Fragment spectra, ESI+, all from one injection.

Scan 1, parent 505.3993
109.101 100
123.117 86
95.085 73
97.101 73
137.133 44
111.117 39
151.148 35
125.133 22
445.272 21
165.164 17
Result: Best ion formula, uncertain: C30H53N2O4+. A better scan would help confirm this. RT = 3873 s.
Peak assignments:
  165.164: C12H21+
  151.148: C11H19+
  137.133: C10H17+
  125.133: C9H17+
  123.117: C9H15+
  111.117: C8H15+
  109.101: C8H13+
  97.101: C7H13+
  95.085: C7H11+

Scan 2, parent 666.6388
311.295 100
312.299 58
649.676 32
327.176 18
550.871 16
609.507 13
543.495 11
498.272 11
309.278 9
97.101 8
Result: Best ion formula, uncertain: C42H84NO4+. RT = 3880 s

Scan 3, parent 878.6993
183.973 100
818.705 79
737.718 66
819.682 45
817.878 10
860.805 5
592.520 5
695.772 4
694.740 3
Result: Best ion formula, uncertain: C52H97NO7P+. A better scan would help confirm this. RT = 3886 s

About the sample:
Sample origin: Homo sapiens
MS platform: LTQ Orbitrap Velos
Study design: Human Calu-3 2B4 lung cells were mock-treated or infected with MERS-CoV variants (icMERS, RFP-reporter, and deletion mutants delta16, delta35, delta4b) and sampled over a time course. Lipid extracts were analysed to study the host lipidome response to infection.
This injection: treatment: MERS-CoV delta4b mutant infection; time: 0 hours; method: lipidomics, positive mode; material: Calu-3 2B4 cells
Study: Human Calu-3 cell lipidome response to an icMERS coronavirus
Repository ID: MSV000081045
